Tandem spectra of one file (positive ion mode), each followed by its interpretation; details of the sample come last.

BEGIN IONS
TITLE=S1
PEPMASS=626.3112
179.048 100
623.031 70
162.022 51 C5H8NO3S+
233.059 48
308.091 48
139.112 25 C9H15O+
375.214 22
624.033 18
301.217 16 C20H29O2+
319.226 15 C20H31O3+
145.101 15 C11H13+
303.232 13 C20H31O2+
130.049 11 C5H8NO3+
163.110 9
245.058 9
76.022 9 C2H6NS+
497.268 9 C25H41N2O6S+
551.276 9
144.011 9 C5H6NO2S+
309.093 9
147.080 8 C10H11O+
394.240 8
165.091 7 C10H13O2+
180.051 7
376.221 7
541.009 7
217.159 7 C15H21O+
321.241 6
END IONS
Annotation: Tentative composition C30H48N3O9S+. Likely class: Carboxylic acids and derivatives. Retention 317 s.

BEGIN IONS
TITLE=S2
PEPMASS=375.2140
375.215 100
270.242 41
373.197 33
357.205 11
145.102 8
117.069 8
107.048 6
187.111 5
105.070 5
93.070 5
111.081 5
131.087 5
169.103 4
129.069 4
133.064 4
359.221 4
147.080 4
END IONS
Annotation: C20H32NaO5+; most likely C20H32O5 as [M+Na]+. No structure assigned. Retention 312 s.

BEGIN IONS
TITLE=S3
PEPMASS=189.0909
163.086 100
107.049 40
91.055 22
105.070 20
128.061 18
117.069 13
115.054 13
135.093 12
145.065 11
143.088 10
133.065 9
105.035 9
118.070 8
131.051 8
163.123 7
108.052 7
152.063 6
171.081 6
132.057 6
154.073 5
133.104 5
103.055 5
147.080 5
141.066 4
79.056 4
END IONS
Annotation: Tentative composition C12H13O2+. Retention 297 s.

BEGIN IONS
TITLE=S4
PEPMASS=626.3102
319.227 100 C20H31O3+
623.032 53
320.231 25
624.034 14
163.112 12 C11H15O+
217.159 8 C15H21O+
301.219 6
541.010 6
161.096 6 C11H13O+
147.080 5 C10H11O+
179.107 4 C11H15O2+
321.237 4
139.112 4 C9H15O+
184.073 4
165.091 4
121.101 3
559.018 3
478.990 2
121.065 2
203.106 2
81.070 2
207.102 2
189.090 2
133.101 2
283.205 2
119.086 2
179.049 2
105.070 2
END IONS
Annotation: [M+H]+ of C30H47N3O9S; a weak lead is 14,15-LTC4 (LMFA03020031), CCCCCC(O)C(C=CC=CC=CCC=CCCCC(=O)O)SCC(NC(=O)CCC(N)C(=O)O)C(=O)NCC(=O)O or something close to it. Likely class: Carboxylic acids and derivatives. Retention 295 s.

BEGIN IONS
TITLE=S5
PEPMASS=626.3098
179.049 100
162.022 55 C5H8NO3S+
308.091 53
233.059 49 C8H13N2O4S+
623.031 20
317.211 20 C20H29O3+
137.096 12 C9H13O+
109.101 10 C8H13+
145.101 9 C11H13+
299.201 9 C20H27O2+
130.050 8 C5H8NO3+
76.022 8 C2H6NS+
180.051 8
144.011 8 C5H6NO2S+
549.263 8 C28H41N2O7S+ (C2H7NO2 lost)
215.143 7 C15H19O+
495.252 7 C25H39N2O6S+
309.094 7
163.112 7 C11H15O+
245.060 7
624.032 6
147.080 6 C10H11O+
119.086 6 C9H11+
234.062 6
291.065 6
93.070 6 C7H9+
121.101 6 C9H13+
135.117 5 C10H15+
END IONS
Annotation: Tentative composition C30H48N3O9S+. Likely class: Carboxylic acids and derivatives. Retention 306 s.

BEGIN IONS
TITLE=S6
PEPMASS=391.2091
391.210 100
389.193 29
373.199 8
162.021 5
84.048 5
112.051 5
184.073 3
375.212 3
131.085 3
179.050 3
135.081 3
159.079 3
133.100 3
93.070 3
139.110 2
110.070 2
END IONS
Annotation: C20H32NaO6+; most likely C20H32O6 as [M+Na]+. No structure assigned. Retention 292 s.

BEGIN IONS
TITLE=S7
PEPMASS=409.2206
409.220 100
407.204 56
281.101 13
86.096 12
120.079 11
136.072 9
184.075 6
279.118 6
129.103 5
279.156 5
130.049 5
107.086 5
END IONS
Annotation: By mass alone: 129.103 C6H13N2O+, 107.086 C8H11+, 86.096 C5H12N+. Retention 286 s.

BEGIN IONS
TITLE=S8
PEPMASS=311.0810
156.077 100 C6H10N3O2+ (piece *Nc1cc(OC)nc(OC)n1)
156.011 38 C6H6NO2S+ (piece *S(=O)(=O)c1ccc(N)cc1)
108.045 35 C6H6NO+
311.081 21 precursor
245.103 14 C12H13N4O2+ (H2O2S lost)
92.050 12 C6H6N+ (piece *c1ccc(N)cc1)
218.023 10 C6H8N3O4S+ (piece *S(=O)(=O)Nc1cc(OC)nc(OC)n1)
154.061 10 C6H8N3O2+ (piece *Nc1cc(OC)nc(OC)n1)
173.058 8
155.068 7
157.080 7
230.079 4
141.053 3
127.050 3
93.056 2
109.048 2
246.108 2
157.014 2
110.061 2
157.050 2
236.033 1
158.007 1
END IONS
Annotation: Likely Sulfadimethoxine, COc1cc(NS(=O)(=O)c2ccc(N)cc2)nc(OC)n1 (C12H14N4O4S, [M+H]+). Likely class: Benzene and substituted derivatives. Retention 286 s.
Ranked candidates for C12H14N4O4S [M+H]+: 0.79 Sulfadimethoxine, COc1cc(NS(=O)(=O)c2ccc(N)cc2)nc(OC)n1; 0.09 sulphamoprine, COc1cc(OC)nc(NS(=O)(=O)c2ccc(N)cc2)n1; 0.05 Sulfadoxine, COc1ncnc(NS(=O)(=O)c2ccc(N)cc2)c1OC; 0.07 something else

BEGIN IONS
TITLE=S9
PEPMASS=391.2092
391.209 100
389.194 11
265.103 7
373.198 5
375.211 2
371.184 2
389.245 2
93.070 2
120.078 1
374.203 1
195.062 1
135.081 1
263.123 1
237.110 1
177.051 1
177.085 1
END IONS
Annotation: C20H32NaO6+; most likely C20H32O6 as [M+Na]+. No structure assigned. Retention 298 s.

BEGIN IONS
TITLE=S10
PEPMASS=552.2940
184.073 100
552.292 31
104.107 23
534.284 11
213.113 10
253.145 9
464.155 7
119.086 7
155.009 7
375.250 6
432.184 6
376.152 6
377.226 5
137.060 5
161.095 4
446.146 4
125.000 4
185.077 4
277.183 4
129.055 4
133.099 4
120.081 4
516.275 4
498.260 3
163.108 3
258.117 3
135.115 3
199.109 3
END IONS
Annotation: Losses from the precursor: H2O to 534.284. By mass alone: 104.107 C5H14NO+. Often a marker: 104.107 (choline); isomers are possible. Retention 292 s.

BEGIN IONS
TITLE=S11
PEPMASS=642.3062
317.211 100 C20H29O3+
319.226 41 C20H31O3+
179.048 27
151.112 25 C10H15O+
318.214 23
233.059 16
308.091 14 C10H18N3O6S+
162.022 12 C5H8NO3S+
161.096 12 C11H13O+
179.106 9 C11H15O2+
119.086 7 C9H11+
201.127 7 C14H17O+
163.112 7 C11H15O+
177.127 6 C12H17O+
189.127 6 C13H17O+
184.073 6
320.230 6
139.112 5 C9H15O+
155.107 5 C9H15O2+
99.081 5 C6H11O+
299.201 5 C20H27O2+
203.141 5
145.061 4 C5H9N2O3+
117.070 4
301.215 4
191.143 3
567.274 3
133.101 3
END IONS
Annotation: C30H48N3O10S+; most likely C30H47N3O10S as [M+H]+. No structure assigned. Likely class: Carboxylic acids and derivatives. Retention 296 s.

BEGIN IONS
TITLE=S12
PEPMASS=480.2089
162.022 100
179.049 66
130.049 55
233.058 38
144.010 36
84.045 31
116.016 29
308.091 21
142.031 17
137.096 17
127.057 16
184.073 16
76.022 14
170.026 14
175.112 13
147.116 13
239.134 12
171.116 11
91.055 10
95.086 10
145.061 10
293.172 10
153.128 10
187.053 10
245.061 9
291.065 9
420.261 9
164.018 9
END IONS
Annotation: By mass alone: 145.061 C5H9N2O3+, 137.096 C9H13O+, 84.045 C4H6NO+. Often a marker: 84.045 (glutamate or glutamine fragment); isomers are possible. Retention 285 s.

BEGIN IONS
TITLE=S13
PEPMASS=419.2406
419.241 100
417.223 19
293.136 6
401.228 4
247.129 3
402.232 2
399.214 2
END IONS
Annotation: C22H36NaO6+; most likely C22H36O6 as [M+Na]+. No structure assigned. Retention 318 s.

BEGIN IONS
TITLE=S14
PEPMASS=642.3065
319.227 100 C20H31O3+
317.211 46 C20H29O3+
179.048 29
308.090 18 C10H18N3O6S+
320.231 15
233.059 14 C8H13N2O4S+
162.022 13 C5H8NO3S+
163.112 13 C11H15O+
318.214 12
151.112 11 C10H15O+
184.073 10 C7H10N3O3+
161.096 9 C11H13O+
179.106 8
583.265 8
145.063 8
301.216 6 C20H29O2+
121.101 6 C9H13+
139.111 5 C9H15O+
315.194 5
177.033 5
217.159 5 C15H21O+
147.080 4 C10H11O+
119.086 4 C9H11+
135.081 4 C9H11O+
133.101 4 C10H13+
201.127 4 C14H17O+
299.201 4 C20H27O2+
165.091 4 C10H13O2+
END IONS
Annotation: C30H48N3O10S+; most likely C30H47N3O10S as [M+H]+. No structure assigned. Likely class: Carboxylic acids and derivatives. Retention 295 s.

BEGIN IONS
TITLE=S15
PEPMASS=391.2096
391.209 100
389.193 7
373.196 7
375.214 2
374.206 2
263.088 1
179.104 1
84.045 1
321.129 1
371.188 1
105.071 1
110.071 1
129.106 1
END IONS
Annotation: The ion is C20H32NaO6+. A better scan would help confirm this. Retention 304 s.

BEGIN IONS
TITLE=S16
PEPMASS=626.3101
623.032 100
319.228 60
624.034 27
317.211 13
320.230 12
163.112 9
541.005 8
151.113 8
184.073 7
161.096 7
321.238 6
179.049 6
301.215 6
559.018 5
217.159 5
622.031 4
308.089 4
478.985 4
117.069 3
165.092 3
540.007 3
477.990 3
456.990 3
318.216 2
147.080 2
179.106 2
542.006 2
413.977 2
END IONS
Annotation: Tentative composition C30H48N3O9S+. Some main peaks are unassigned, so the spectrum may be mixed. Retention 297 s.

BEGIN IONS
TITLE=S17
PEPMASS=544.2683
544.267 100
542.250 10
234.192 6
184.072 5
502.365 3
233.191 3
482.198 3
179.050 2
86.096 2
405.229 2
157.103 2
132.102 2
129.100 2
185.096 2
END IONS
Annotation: By mass alone: 132.102 C6H14NO2+, 86.096 C5H12N+. Retention 307 s.

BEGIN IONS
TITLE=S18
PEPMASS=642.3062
333.062 100 C11H15N3O7S+•
317.211 67 C20H29O3+
179.048 18
318.214 14
334.065 13
315.196 11 C20H27O3+
308.091 9 C10H18N3O6S+
162.022 9 C5H8NO3S+
145.062 8 C5H9N2O3+
477.243 7 C25H37N2O5S+
147.080 7 C10H11O+
233.059 6
299.201 5 C20H27O2+
165.092 5 C10H13O2+
335.058 5 C16H15O6S+
163.111 4 C11H15O+
161.096 4 C11H13O+
179.107 4
137.096 4
119.085 4
177.033 3
184.074 3
197.133 3
93.070 3
95.086 3
243.139 3
133.101 3
281.190 3
END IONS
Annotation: The ion is C30H48N3O10S+. Likely class: Carboxylic acids and derivatives. A better scan would help confirm this. Retention 286 s.

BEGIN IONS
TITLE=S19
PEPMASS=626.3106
179.048 100
162.022 55 C5H8NO3S+
308.091 49 C10H18N3O6S+
233.059 47
623.032 38
319.227 20 C20H31O3+
301.216 19 C20H29O2+
139.112 17 C9H15O+
624.034 14
130.050 10 C5H8NO3+
145.101 9 C11H13+
163.112 9 C11H15O+
303.232 9 C20H31O2+
551.278 9 C28H43N2O7S+ (C2H5NO2 lost)
497.268 8 C25H41N2O6S+
245.058 7
394.242 7 C22H36NO3S+
129.073 7 C7H13S+
180.051 7
217.158 7 C15H21O+
165.091 6 C10H13O2+
144.012 6 C5H6NO2S+
147.080 6 C10H11O+
76.023 6 C2H6NS+
291.065 6
215.048 5
135.117 5 C10H15+
320.231 5
END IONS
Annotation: Tentative composition C30H48N3O9S+. Likely class: Carboxylic acids and derivatives. Retention 314 s.

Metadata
Organism: Kyphosus vaigiensis
Instrument: maXis
Preparation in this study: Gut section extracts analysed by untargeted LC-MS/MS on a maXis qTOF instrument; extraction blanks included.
Setting: farmed
Treatment: mixed Sargassum and Gracilaria diet
Material: gut (foregut or midgut)
Project: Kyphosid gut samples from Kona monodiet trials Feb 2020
